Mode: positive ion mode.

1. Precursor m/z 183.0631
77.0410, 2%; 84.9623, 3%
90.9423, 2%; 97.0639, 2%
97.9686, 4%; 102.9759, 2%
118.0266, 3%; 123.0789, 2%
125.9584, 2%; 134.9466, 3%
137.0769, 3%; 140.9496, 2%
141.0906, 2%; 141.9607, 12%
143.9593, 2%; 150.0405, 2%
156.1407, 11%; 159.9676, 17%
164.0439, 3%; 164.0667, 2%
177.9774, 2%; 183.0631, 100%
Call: Reads as inorganic or metal-containing ion. This scan alone may not settle the call. (p = 0.78). tR 197 s.

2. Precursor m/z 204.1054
80.0568, 14%; 81.0695, 24% "C6H9+ (loss of C3H9NO2S)"
84.9595, 8%; 99.0270, 9% "C5H7S+ (loss of C4H11NO2)"
100.1119, 85% "C6H14N+ (loss of C3H4O2S)"; 105.9391, 10%
115.0566, 10%; 116.0031, 12%
119.0687, 10%; 119.0836, 8%
127.0332, 10%; 130.0636, 10%
133.0932, 8%; 142.0820, 9%
155.0906, 8%; 158.0980, 16%
174.0767, 11%; 178.1263, 9%
187.0791, 46% "C9H15O2S+ (loss of NH3)"; 188.0880, 19%
189.0970, 10%; 204.1067, 100% "precursor"
Call: Ion formula probably C9H18NO2S+. (p = 0.88). tR 199 s.

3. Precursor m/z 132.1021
86.0965, 100% "C5H12N+ (loss of CH2O2)"; 89.9076, 5%
90.0513, 9%; 90.9100, 5%
97.0664, 8%; 102.0744, 6%
108.0359, 12%; 113.9639, 16%
115.0376, 8%; 122.0188, 7%
132.0998, 20%
Call: [M+H]+ of C6H13NO2; a weak lead is Leucine, CC(C)CC(N)C(=O)O or something close to it. Class: Carboxylic acids and derivatives. This scan alone may not settle the call. (p = 0.56). tR 203 s.
Candidates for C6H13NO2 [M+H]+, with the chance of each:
- Leucine, CC(C)CC(N)C(=O)O: 0.56
- Isoleucine, CCC(C)C(N)C(=O)O: 0.06
- none of these: 0.38

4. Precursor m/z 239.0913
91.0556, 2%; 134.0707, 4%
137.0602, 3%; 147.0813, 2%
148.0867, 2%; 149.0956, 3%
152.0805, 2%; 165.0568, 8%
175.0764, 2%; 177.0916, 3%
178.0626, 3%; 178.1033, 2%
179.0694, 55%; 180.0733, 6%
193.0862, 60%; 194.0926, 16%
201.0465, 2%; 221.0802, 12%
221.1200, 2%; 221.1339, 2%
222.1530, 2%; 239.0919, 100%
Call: Ion formula C12H15O5+; adduct and structure open. This scan alone may not settle the call. tR 207 s.

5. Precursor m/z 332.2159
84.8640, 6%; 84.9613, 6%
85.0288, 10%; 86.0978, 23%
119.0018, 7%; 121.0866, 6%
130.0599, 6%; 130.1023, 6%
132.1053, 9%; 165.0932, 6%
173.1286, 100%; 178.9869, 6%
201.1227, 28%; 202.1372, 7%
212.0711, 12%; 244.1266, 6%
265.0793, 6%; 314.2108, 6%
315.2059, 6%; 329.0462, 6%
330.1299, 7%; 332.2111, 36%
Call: Fragments with one fitting formula: 121.0866 C5H13O3+, 85.0288 C4H5O2+. No formula scored well. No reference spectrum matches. tR 188 s.

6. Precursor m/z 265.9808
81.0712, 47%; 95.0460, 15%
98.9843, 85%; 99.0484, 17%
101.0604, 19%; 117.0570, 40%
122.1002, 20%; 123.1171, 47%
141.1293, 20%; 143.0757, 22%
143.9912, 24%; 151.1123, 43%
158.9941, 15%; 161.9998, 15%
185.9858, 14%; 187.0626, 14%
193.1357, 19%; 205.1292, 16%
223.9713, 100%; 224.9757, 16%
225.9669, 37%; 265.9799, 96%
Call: Ion formula probably C11H9BrNO2+. This scan alone may not settle the call. Some main peaks are unassigned, so the spectrum may be mixed. tR 186 s.

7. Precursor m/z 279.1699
85.0319, 6%; 86.0965, 71% "C5H12N+ (loss of C10H11NO3)"
87.1013, 9%; 96.0690, 5%
120.0808, 100% "C8H10N+ (loss of C7H13NO3)"; 123.0795, 5%
133.1048, 6%; 137.0968, 5% "C9H13O+ (loss of C6H10N2O2)"
144.0664, 10% "C6H10NO3+ (loss of C9H13N)"; 156.0090, 5%
166.0886, 11%; 171.1284, 26%
183.1585, 6%; 201.1140, 5%
202.1064, 7%; 204.0444, 8%
212.1607, 6%; 216.1202, 7%
230.1189, 6%; 233.1578, 7%
258.1614, 11%; 261.1166, 18%
Call: Ion C15H23N2O3+, likely [M+H]+ of C15H22N2O3; structure open. Class: Carboxylic acids and derivatives. (p = 0.84). tR 183 s.

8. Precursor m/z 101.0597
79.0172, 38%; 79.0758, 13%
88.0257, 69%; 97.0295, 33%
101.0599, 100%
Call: Ion formula probably C5H9O2+. This scan alone may not settle the call. tR 200 s.

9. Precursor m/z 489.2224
93.0431, 11%; 107.0518, 7%
110.0716, 37% "C5H8N3+"; 111.0727, 7%
156.0784, 7%; 205.0983, 10% "C11H13N2O2+"
210.0743, 7% "C8H10N4O3+•"; 223.9714, 8%
257.1374, 21% "C11H19N3O4+•"; 258.1404, 7%
276.1210, 9% "C13H16N4O3+•"; 283.0103, 10%
285.1393, 60% "C20H17N2+"; 296.0839, 7% "C21H12O2+•"
301.0906, 7%; 313.1616, 7% "C12H21N6O4+ (loss of C14H8)"
337.1471, 8%; 352.1659, 14% "C20H22N3O3+ (loss of C6H7N3O)"
353.1753, 9%; 369.1465, 8% "C21H17N6O+ (loss of C5H12O3)"
381.1189, 10%; 489.2256, 100% "precursor"
Call: Ion formula probably C26H29N6O4+. This scan alone may not settle the call. (p = 0.69). tR 182 s.
Candidates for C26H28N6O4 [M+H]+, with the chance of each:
- NC(Cc1cnc[nH]1)C(=O)NC(Cc1ccccc1)C(=O)NC(Cc1c[nH]c2ccccc12)C(=O)O: 0.23
- NC(Cc1ccccc1)C(=O)NC(Cc1cnc[nH]1)C(=O)NC(Cc1c[nH]c2ccccc12)C(=O)O: 0.14
- none of these: 0.63

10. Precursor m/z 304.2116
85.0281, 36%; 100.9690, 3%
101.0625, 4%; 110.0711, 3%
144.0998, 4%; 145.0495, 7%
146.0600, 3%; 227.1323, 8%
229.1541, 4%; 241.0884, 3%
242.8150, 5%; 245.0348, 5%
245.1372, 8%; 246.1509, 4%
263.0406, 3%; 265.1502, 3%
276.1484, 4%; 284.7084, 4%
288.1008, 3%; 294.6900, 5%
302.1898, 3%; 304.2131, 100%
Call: Ion formula probably C15H30NO5+. tR 199 s.

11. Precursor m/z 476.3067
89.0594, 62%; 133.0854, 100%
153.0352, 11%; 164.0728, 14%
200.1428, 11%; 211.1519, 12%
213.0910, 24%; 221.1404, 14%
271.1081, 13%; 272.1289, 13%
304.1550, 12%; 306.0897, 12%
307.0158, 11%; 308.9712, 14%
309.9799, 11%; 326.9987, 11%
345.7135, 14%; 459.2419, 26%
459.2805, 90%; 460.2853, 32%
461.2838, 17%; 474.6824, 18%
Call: Losses from the precursor: NH3 to 459.2805. Fragments with one fitting formula: 89.0594 C4H9O2+. No formula scored well. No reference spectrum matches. tR 189 s.

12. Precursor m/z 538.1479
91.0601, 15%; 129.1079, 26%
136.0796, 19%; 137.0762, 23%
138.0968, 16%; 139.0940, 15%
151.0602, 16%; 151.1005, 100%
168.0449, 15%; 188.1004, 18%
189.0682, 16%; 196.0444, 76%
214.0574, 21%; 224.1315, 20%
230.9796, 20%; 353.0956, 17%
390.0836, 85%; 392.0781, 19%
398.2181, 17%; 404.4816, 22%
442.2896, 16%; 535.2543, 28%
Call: Ion formula probably C23H28N3O10S+. This scan alone may not settle the call. tR 187 s.

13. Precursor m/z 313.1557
81.0716, 3%; 85.0664, 3%
103.0515, 3%; 120.0123, 3%
120.0808, 100% "C8H10N+ (loss of C10H11NO3)"; 121.0853, 6%
123.0392, 3%; 124.0750, 3%
136.0762, 7% "C8H10NO+ (loss of C10H11NO2)"; 138.0885, 3%
146.0577, 4%; 149.0698, 2%
152.0712, 4%; 152.1311, 3%
166.0866, 3%; 168.0484, 8%
170.0807, 8% "C8H12NO3+ (loss of C10H9N)"; 171.0858, 3%
223.0819, 3%; 267.1461, 6%
269.1295, 3%; 313.1547, 10% "precursor"
Call: [M+H]+ of C18H20N2O3; a weak lead is Phe-Phe, NC(Cc1ccccc1)C(=O)NC(Cc1ccccc1)C(=O)O or something close to it. Class: Carboxylic acids and derivatives. (p = 0.56). tR 196 s.
Candidates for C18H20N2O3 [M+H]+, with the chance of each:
- Phe-Phe, NC(Cc1ccccc1)C(=O)NC(Cc1ccccc1)C(=O)O: 0.56
- Cc1ccc(NC(=O)NC(Cc2ccccc2)C(=O)O)cc1C: 0.03
- none of these: 0.41

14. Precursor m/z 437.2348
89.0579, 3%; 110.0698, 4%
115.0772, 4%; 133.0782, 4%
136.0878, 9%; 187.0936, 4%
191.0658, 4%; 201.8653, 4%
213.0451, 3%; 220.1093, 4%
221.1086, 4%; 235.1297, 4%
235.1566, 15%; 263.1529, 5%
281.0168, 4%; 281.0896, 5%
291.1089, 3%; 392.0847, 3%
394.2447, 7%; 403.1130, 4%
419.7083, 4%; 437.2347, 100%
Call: Ion formula probably C18H38NaO10+. This ion alone may not settle the call. tR 181 s.

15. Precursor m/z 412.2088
86.0969, 5% "C5H12N+"; 97.0737, 4%
104.1061, 32% "C5H14NO+"; 109.1032, 5%
120.0859, 5%; 171.0811, 4% "C12H11O+"
173.1171, 4% "C9H17O3+"; 184.0744, 67% "C5H15NO4P+"
185.0744, 4%; 189.0970, 4%
202.1118, 7%; 204.0509, 5%
211.1512, 5%; 267.1267, 6%
297.0922, 4%; 320.1073, 4%
351.7141, 5%; 351.9358, 6%
357.3725, 5%; 373.1758, 7%
394.1943, 9%; 412.2085, 100% "precursor"
Call: Ion formula probably C17H35NO8P+. (p = 0.58). tR 187 s.

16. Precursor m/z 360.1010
86.0965, 6% "C5H12N+"; 101.0307, 5%
122.0618, 6%; 134.0480, 7% "C7H6N2O+•"
139.0752, 7% "C8H11O2+"; 149.0688, 39%
150.0547, 36% "C8H8NO2+"; 163.0632, 9% "C9H9NO2+•"
180.0347, 12% "C8H8N2OS+•"; 183.9773, 5%
201.1221, 6%; 201.8934, 6%
212.0343, 18%; 213.0446, 6%
241.1014, 7%; 283.1230, 8%
296.1535, 7%; 297.1013, 5%
299.0983, 9%; 325.1007, 7%
358.0866, 46%; 360.1030, 100% "precursor"
Call: Ion formula probably C17H18N3O4S+. This scan alone may not settle the call. (p = 0.84). tR 191 s.

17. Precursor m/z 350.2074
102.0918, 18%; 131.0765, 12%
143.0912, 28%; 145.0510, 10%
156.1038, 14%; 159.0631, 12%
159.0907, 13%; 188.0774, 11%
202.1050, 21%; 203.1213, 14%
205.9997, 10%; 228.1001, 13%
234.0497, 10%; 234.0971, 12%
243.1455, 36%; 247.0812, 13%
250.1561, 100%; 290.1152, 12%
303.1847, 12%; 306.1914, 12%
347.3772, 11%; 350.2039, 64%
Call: Fragments with one fitting formula: 145.0510 C7H5N4+, 102.0918 C5H12NO+. No formula scored well. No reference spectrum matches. tR 192 s.

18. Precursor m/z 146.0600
84.9605, 12%; 85.9623, 8%
91.0540, 13% "C7H7+ (loss of C2HNO)"; 113.0094, 5%
115.0365, 6%; 118.0372, 6%
118.0651, 100% "C8H8N+ (loss of CO)"; 118.9449, 4%
121.9506, 5%; 122.0351, 9%
122.9952, 5%; 133.0625, 6%
146.0605, 94% "precursor"
Call: Ion formula C9H8NO+; adduct and structure open. This scan alone may not settle the call. (p = 0.98). tR 206 s.

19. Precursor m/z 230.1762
84.9594, 6%; 87.0553, 5%
91.0537, 5% "C7H7+ (loss of C5H17NO3)"; 97.0882, 5%
114.0586, 8%; 119.0322, 5%
129.9524, 5%; 155.0710, 6%
159.9709, 5%; 166.1612, 8%
167.1596, 6%; 179.1109, 6%
184.1437, 6%; 184.1701, 100% "C11H22NO+ (loss of CH2O2)"
185.1760, 13%; 187.0041, 6%
187.0688, 5%; 193.1612, 6%
205.0046, 7%; 211.0243, 6%
211.1347, 6%; 230.1769, 42% "precursor"
Call: Ion C12H24NO3+, likely [M+H]+ of C12H23NO3; structure open. Class: Carboxylic acids and derivatives. This scan alone may not settle the call. (p = 0.76). tR 189 s.

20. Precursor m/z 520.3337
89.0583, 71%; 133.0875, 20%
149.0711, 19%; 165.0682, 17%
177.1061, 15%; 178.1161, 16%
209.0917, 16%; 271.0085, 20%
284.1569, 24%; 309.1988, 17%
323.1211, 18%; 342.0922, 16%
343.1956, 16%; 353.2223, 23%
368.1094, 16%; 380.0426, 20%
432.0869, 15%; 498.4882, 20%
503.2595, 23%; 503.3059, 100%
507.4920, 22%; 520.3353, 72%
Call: Ion formula probably C22H50NO12+. This scan alone may not settle the call. tR 198 s.

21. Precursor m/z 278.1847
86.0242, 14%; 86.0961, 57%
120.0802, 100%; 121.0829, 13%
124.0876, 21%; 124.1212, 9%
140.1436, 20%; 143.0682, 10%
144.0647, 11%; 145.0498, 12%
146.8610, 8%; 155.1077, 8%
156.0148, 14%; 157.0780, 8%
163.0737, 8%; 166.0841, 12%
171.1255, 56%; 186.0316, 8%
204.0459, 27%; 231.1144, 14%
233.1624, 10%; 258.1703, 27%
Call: Fragments with one fitting formula: 140.1436 C9H18N+, 120.0802 C8H10N+, 86.0961 C5H12N+, 86.0242 C3H4NO2+. No formula scored well. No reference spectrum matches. tR 182 s.

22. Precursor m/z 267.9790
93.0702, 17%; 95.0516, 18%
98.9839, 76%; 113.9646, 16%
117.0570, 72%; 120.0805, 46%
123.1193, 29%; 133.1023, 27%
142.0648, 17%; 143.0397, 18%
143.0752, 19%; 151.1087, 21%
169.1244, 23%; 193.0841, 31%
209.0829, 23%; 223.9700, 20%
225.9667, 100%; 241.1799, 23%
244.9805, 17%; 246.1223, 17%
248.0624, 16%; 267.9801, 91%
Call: No formula scored well. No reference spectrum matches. tR 186 s.

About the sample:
Species: Homo sapiens
Instrument: maXis 4G
Study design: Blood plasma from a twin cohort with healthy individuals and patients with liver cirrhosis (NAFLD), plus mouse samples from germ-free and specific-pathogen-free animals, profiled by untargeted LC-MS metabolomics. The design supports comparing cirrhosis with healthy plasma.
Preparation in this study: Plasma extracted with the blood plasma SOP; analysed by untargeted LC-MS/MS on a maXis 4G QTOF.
Material: blood plasma
Clinical group: healthy
Study: Nobel twin study blood plasma
